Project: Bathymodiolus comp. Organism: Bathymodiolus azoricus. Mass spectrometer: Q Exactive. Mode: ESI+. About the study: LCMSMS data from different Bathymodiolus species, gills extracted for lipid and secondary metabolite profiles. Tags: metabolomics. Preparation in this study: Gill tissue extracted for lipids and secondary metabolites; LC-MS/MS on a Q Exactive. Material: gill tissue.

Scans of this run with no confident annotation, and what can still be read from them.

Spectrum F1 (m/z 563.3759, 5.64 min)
# VERY STRONG, > 60 %
563.3770 [precursor]
# MEDIUM, 5–25 %
119.0858 [C9H11+] / 148.0605
# WEAK, ≤ 5 %
84.0448 / 102.0553 / 120.0892 / 130.0504 / 135.0803 [C9H11O+] / 149.0644 / 357.1646 / 541.7174 / 545.8282
Result: [M+Na]+ of C27H56O10, probably PPG (9), CC(O)COC(C)COC(C)COC(C)COC(C)COC(C)COC(C)COC(C)COC(C)CO. Class: Organooxygen compounds. Another ion of the same compound would help confirm this. Confidence 0.87.

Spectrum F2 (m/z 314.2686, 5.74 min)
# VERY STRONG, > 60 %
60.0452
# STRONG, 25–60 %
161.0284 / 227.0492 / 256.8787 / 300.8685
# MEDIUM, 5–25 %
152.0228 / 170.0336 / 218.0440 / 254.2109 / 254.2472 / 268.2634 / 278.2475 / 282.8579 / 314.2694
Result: Likely formula C18H35NO3 ([M+H]+, ion C18H36NO3+). Some main peaks are unassigned, so the spectrum may be mixed.

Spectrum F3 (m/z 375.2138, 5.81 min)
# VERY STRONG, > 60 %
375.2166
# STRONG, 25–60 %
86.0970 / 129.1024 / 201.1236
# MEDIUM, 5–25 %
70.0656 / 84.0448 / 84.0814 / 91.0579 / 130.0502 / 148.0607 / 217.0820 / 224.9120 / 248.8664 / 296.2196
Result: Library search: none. No formula scored well. Small ions: 130.0502 C5H8NO3+, 129.1024 C6H13N2O+, 86.0970 C5H12N+, 84.0814 C5H10N+, 84.0448 C4H6NO+, 70.0656 C4H8N+.

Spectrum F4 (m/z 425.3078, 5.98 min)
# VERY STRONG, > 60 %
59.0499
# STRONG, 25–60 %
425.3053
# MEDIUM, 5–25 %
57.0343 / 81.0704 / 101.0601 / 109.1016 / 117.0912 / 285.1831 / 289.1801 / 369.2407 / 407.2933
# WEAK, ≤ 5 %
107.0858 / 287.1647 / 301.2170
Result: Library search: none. Candidate ion formulas, none certain: C25H45O3S+ (score 0.78, explains 60%). Assuming C25H45O3S+: assigned ions: 117.0912 C6H13O2+, 109.1016 C8H13+, 107.0858 C8H11+, 101.0601 C5H9O2+, 81.0704 C6H9+, 59.0499 C3H7O+, 57.0343 C3H5O+.

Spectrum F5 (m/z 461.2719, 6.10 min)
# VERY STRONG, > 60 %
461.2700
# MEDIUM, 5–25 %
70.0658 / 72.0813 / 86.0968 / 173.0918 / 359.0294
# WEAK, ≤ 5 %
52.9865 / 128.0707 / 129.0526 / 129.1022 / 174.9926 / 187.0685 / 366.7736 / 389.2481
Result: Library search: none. No formula scored well. Small ions: 173.0918 C7H13N2O3+, 128.0707 C6H10NO2+, 86.0968 C5H12N+, 72.0813 C4H10N+, 70.0658 C4H8N+.

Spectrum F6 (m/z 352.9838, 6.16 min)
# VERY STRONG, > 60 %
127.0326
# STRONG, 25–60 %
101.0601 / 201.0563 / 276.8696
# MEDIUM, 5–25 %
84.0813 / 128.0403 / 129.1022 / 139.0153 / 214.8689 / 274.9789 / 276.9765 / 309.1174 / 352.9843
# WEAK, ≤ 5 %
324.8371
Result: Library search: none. No formula scored well. Small ions: 101.0601 C5H9O2+, 84.0813 C5H10N+.

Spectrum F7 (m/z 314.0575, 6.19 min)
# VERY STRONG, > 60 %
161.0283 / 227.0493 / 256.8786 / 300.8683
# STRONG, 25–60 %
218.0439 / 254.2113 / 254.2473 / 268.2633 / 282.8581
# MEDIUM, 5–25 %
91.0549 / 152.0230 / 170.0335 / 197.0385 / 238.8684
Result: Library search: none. No formula scored well. Small ions: 91.0549 C7H7+.

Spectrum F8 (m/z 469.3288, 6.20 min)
# VERY STRONG, > 60 %
469.3291 [precursor]
# MEDIUM, 5–25 %
451.3178 [C28H44NaO3+ loss of H2O]
# WEAK, ≤ 5 %
59.0499 [C3H7O+] / 70.0655 / 86.0965 / 87.0444 [C4H7O2+] / 101.0601 [C5H9O2+] / 117.0912 [C6H13O2+] / 202.0646 / 264.9945 / 329.1709 / 452.3195
Result: Likely formula C28H46O4 ([M+Na]+, ion C28H46NaO4+). Confidence 0.82.

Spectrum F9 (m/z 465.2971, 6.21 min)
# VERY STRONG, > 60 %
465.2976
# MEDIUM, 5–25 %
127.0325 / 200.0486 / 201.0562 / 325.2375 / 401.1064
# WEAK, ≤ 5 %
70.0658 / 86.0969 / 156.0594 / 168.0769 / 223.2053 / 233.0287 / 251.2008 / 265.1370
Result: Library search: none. No formula scored well. Small ions: 168.0769 C7H10N3O2+, 86.0969 C5H12N+, 70.0658 C4H8N+.

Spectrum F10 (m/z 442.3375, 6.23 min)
# VERY STRONG, > 60 %
59.0499 [C3H7O+]
# STRONG, 25–60 %
117.0912 [C6H13O2+]
# MEDIUM, 5–25 %
57.0343 [C3H5O+] / 109.1016 [C8H13+] / 175.1333 [C9H19O3+] / 277.1799 / 425.3064 / 442.3333 [precursor]
# WEAK, ≤ 5 %
70.0657 / 81.0704 / 86.0969 / 98.9843 / 139.0153 / 260.9113
Result: Likely PPG (7), CC(O)COC(C)COC(C)COC(C)COC(C)COC(C)COC(C)CO or a close isomer (C21H44O8, [M+NH4]+). Class: Organooxygen compounds. Confidence 0.90.
Possible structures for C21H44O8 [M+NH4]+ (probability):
- PPG (7), CC(O)COC(C)COC(C)COC(C)COC(C)COC(C)COC(C)CO (33%)
- CC(O)COCC(C)OCC(C)OCC(C)OCC(C)OCC(C)OCC(C)O (6%)
- something else (61%)

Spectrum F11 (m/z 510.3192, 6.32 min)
# VERY STRONG, > 60 %
104.1073 [C5H14NO+] / 184.0733 [C5H15NO4P+]
# MEDIUM, 5–25 %
59.0498 [C3H7O+] / 67.0845 / 86.0969 [C5H12N+] / 474.2983 [C24H45NO6P+ loss of 2 H2O] / 492.3092 [C24H47NO7P+ loss of H2O]
# WEAK, ≤ 5 %
60.0814 / 70.0655 [C4H8N+] / 185.0766
Result: A weak lead: LPC 16:1;O, C24H48NO8P, [M+H]+. Confidence 0.94.

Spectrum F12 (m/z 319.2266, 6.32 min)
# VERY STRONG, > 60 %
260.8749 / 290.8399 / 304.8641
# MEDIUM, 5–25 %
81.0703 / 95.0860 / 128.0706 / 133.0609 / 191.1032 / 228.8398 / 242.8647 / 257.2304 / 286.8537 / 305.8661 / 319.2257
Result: Likely formula C20H30O3 ([M+H]+, ion C20H31O3+). Some main peaks are unassigned, so the spectrum may be mixed.

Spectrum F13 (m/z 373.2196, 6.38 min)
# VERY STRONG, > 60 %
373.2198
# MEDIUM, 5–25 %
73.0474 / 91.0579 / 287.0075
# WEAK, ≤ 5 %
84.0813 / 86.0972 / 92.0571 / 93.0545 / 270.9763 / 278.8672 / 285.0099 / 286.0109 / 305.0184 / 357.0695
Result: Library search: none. No formula scored well. Small ions: 93.0545 C3H9O3+, 86.0972 C5H12N+, 84.0813 C5H10N+.

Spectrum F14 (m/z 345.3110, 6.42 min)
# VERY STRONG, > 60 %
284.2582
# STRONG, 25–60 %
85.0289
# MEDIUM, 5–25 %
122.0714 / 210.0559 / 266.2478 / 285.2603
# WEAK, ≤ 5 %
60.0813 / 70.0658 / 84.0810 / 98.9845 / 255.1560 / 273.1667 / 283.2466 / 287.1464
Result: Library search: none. Candidate ion formulas, none certain: C19H41N2O3+ (score 0.58, explains 57%). Top candidate: [M+H]+ of C19H40N2O3. Assuming C19H41N2O3+: fragment formulas: 284.2582 C17H34NO2+, 266.2478 C17H32NO+, 85.0289 C4H5O2+, 60.0813 C3H10N+.

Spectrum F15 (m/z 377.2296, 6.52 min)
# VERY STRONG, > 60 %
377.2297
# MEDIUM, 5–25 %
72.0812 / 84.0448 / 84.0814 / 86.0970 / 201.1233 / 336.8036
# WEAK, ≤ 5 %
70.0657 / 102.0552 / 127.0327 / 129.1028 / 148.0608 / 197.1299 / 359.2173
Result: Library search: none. No formula scored well. Small ions: 129.1028 C6H13N2O+, 102.0552 C4H8NO2+, 86.0970 C5H12N+, 84.0814 C5H10N+, 84.0448 C4H6NO+, 72.0812 C4H10N+, 70.0657 C4H8N+.

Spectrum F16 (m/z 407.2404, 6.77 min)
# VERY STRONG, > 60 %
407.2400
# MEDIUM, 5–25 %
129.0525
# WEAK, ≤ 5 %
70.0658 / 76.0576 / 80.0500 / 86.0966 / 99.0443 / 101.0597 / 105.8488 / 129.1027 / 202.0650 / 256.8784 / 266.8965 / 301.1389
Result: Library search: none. No formula scored well. Small ions: 129.1027 C6H13N2O+, 101.0597 C5H9O2+, 99.0443 C5H7O2+, 86.0966 C5H12N+, 80.0500 C5H6N+, 70.0658 C4H8N+.

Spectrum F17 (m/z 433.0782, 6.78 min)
# VERY STRONG, > 60 %
127.0325 [C5H7N2S+] / 200.0488 [C7H10N3O2S+]
# STRONG, 25–60 %
98.9845 / 156.0590 [C6H10N3S+] / 168.0768 [C7H10N3O2+] / 233.0284
# MEDIUM, 5–25 %
67.0939 / 86.0970 [C5H12N+] / 128.0401 / 201.0568 / 202.0639 / 210.9506 / 234.0371 [C7H12N3O2S2+] / 433.0785 [precursor]
Result: Likely formula C14H20N6O4S3 ([M+H]+, ion C14H21N6O4S3+). Confidence 0.88.
Possible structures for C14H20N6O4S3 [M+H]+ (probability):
- Cn1cnc(SSSc2ncn(C)c2CC(N)C(=O)O)c1CC(N)C(=O)O (in silico) (19%)
- something else (81%)

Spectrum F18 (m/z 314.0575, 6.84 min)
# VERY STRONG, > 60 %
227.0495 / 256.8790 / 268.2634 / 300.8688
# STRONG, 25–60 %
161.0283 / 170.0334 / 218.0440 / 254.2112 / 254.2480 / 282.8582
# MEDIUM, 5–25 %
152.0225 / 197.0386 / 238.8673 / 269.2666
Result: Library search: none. No formula scored well.

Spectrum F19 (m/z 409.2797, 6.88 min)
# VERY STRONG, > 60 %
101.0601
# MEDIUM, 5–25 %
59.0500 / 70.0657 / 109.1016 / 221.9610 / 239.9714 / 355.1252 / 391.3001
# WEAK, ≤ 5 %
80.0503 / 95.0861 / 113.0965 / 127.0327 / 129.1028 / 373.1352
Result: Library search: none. No formula scored well. Small ions: 109.1016 C8H13+, 101.0601 C5H9O2+, 70.0657 C4H8N+.

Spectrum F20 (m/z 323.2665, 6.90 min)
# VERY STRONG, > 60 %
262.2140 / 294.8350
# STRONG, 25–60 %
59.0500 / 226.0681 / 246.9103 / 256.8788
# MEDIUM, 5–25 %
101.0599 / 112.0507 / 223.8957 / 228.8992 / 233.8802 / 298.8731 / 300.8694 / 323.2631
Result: Ion formula probably C17H36N2NaO2+. Some main peaks are unassigned, so the spectrum may be mixed.

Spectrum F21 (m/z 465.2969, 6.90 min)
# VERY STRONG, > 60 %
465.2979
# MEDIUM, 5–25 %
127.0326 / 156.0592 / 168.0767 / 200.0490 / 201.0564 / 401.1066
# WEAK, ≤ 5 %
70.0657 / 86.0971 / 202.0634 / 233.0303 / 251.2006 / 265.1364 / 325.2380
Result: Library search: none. No formula scored well. Small ions: 168.0767 C7H10N3O2+, 86.0971 C5H12N+, 70.0657 C4H8N+.

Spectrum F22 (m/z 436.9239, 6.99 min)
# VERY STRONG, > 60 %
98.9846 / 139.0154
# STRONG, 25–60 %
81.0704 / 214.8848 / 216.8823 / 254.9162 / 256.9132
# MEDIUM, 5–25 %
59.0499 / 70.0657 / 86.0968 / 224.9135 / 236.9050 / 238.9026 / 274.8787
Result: Reads as inorganic or metal-containing ion. Confidence 0.80.

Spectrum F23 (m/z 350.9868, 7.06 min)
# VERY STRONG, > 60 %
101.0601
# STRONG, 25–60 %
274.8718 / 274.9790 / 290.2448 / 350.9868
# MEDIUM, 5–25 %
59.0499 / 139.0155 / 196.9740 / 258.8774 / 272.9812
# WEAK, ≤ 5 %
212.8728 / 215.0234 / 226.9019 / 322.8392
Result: Ion formula probably C9H18Cl3NaO4P+. What was isolated is the M+2 isotope of that ion.

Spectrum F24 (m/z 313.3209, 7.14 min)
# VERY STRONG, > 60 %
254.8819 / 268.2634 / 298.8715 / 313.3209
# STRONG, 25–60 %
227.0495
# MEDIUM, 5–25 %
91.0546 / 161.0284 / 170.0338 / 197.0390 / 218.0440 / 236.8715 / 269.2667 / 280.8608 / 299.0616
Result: Tentatively N-[3-(dimethylamino)propyl]tetradecanamide, CCCCCCCCCCCCCC(=O)NCCCN(C)C or a related isomer (C19H40N2O, [M+H]+). Some main peaks are unassigned, so the spectrum may be mixed.

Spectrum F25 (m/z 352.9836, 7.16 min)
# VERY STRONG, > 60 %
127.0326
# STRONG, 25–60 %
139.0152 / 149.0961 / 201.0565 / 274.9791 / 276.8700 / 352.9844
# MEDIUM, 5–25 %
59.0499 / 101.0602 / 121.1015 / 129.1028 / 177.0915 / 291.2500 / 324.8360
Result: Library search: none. No formula scored well. Small ions: 129.1028 C6H13N2O+, 121.1015 C9H13+, 101.0602 C5H9O2+, 59.0499 C3H7O+.

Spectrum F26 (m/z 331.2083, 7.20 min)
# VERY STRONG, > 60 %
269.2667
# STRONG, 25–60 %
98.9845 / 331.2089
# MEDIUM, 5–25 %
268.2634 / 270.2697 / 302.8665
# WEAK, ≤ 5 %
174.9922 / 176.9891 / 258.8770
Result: Ion formula C15H32NaO6+; adduct and structure open. Another ion of the same compound would help confirm this. Some main peaks are unassigned, so the spectrum may be mixed.

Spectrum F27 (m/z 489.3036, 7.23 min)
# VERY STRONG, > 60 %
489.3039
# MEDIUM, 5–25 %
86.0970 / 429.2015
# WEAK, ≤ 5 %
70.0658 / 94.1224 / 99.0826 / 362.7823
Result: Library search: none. No formula scored well. Small ions: 86.0970 C5H12N+, 70.0658 C4H8N+.

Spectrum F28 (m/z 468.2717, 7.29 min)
# VERY STRONG, > 60 %
101.0601 [C5H9O2+]
# STRONG, 25–60 %
309.2422 [C19H33O3+]
# MEDIUM, 5–25 %
59.0499 [C3H7O+]
# WEAK, ≤ 5 %
57.0344 / 62.0608 / 70.0656 / 117.0909 / 118.9045 / 133.0865 / 136.0763 / 140.9514 / 329.1717 / 376.9417 / 451.3219
Result: Ion formula probably C21H43NO8P+. Class: Glycerophospholipids. Confidence 0.75.

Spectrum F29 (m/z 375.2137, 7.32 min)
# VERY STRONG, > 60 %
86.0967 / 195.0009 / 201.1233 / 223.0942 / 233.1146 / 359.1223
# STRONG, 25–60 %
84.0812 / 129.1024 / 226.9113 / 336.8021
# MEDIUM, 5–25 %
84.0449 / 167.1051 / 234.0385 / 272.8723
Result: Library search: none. No formula scored well. Small ions: 129.1024 C6H13N2O+, 86.0967 C5H12N+, 84.0812 C5H10N+, 84.0449 C4H6NO+.
